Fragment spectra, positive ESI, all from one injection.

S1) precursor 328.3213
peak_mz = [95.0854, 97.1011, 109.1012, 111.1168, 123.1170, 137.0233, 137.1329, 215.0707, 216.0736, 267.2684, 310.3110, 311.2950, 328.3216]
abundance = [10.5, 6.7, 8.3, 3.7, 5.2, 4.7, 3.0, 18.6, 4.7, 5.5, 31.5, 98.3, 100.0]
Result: Likely NAE 18:0, CCCCCCCCCCCCCCCCCC(=O)NCCO or a close isomer (C20H41NO2, [M+H]+). Likely class: Organonitrogen compounds. (p = 0.70). Eluted at 10.8 min.
Structure candidates for C20H41NO2 [M+H]+, most likely first: NAE 18:0, CCCCCCCCCCCCCCCCCC(=O)NCCO, p=0.70 | something else, p=0.30
Peaks: 328.3216: C20H42NO2+ (precursor) | 311.2950: C20H39O2+ loss of NH3 | 310.3110: C20H40NO+ loss of H2O | 267.2684: C18H35O+ loss of C2H7NO | 123.1170: C9H15+ | 109.1012: C8H13+ | 97.1011: C7H13+ | 95.0854: C7H11+

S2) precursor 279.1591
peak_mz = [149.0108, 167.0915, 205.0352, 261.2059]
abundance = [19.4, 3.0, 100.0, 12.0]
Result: Ion formula C16H23O4+; adduct and structure open. This scan alone may not settle the call. Some main peaks are unassigned, so the spectrum may be mixed. Eluted at 10.8 min.

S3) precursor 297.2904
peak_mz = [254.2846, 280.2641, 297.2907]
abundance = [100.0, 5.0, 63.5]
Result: Tentatively [(Z)-heptadec-8-enyl]urea, CCCCCCCCC=CCCCCCCCNC(N)=O or a related isomer (C18H36N2O, [M+H]+). (p = 0.65). Eluted at 10.8 min.
Structure candidates for C18H36N2O [M+H]+, most likely first: [(Z)-heptadec-8-enyl]urea, CCCCCCCCC=CCCCCCCCNC(N)=O, p=0.65 | something else, p=0.35
Peaks: 297.2907: C18H37N2O+ (precursor) | 280.2641: C18H34NO+ loss of NH3 | 254.2846: C17H36N+ loss of HNCO

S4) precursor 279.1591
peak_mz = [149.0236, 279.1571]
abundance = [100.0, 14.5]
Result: Tentatively Dibutyl phthalate, CCCCOC(=O)c1ccccc1C(=O)OCCCC or a related isomer (C16H22O4, [M+H]+). Likely class: Benzene and substituted derivatives. (p = 0.52). Eluted at 10.8 min.
Structure candidates for C16H22O4 [M+H]+, most likely first: Dibutyl phthalate, CCCCOC(=O)c1ccccc1C(=O)OCCCC, p=0.52 | Diisobutyl phthalate, CC(C)COC(=O)c1ccccc1C(=O)OCC(C)C, p=0.07 | MEHP, CCCCC(CC)COC(=O)c1ccccc1C(=O)O, p=0.05 | something else, p=0.36
Peaks: 279.1571: C16H23O4+ (precursor) | 149.0236: C8H5O3+

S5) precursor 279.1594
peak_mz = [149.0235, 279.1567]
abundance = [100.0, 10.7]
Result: Tentatively Dibutyl phthalate, CCCCOC(=O)c1ccccc1C(=O)OCCCC or a related isomer (C16H22O4, [M+H]+). Likely class: Benzene and substituted derivatives. (p = 0.52). Eluted at 11.2 min.
Structure candidates for C16H22O4 [M+H]+, most likely first: Dibutyl phthalate, CCCCOC(=O)c1ccccc1C(=O)OCCCC, p=0.52 | Diisobutyl phthalate, CC(C)COC(=O)c1ccccc1C(=O)OCC(C)C, p=0.05 | Octyl hydrogen phthalate, CCCCCCCCOC(=O)c1ccccc1C(=O)O, p=0.04 | something else, p=0.39
Peaks: 279.1567: C16H23O4+ (precursor) | 149.0235: C8H5O3+

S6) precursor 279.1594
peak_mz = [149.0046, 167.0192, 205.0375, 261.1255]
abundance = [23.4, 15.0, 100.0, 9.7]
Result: Tentative composition C16H23O4+. This scan alone may not settle the call. Some main peaks are unassigned, so the spectrum may be mixed. Eluted at 11.2 min.

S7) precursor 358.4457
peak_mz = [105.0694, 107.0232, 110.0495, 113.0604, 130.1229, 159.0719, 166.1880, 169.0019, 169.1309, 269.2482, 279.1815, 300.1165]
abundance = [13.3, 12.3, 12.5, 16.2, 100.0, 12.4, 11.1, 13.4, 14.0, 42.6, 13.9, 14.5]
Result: Small ions: 130.1229 C7H16NO+, 113.0604 C6H9O2+, 105.0694 C8H9+. Formula: undetermined. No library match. Eluted at 10.9 min.

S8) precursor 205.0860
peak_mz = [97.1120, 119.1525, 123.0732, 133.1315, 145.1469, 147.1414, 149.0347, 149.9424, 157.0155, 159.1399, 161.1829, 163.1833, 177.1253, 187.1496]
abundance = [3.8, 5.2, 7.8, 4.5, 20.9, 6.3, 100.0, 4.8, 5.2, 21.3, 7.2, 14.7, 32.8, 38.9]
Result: Tentative composition C12H13O3+. This scan alone may not settle the call. Some main peaks are unassigned, so the spectrum may be mixed. Eluted at 10.9 min.

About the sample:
Source: Homo sapiens
MS platform: LTQ Velos ETD
Preparation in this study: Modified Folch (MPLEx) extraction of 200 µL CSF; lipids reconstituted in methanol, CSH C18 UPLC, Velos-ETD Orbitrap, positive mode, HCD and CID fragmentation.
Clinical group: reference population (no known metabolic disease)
Method: lipidomics LC-MS/MS positive mode
Material: cerebrospinal fluid
Dataset: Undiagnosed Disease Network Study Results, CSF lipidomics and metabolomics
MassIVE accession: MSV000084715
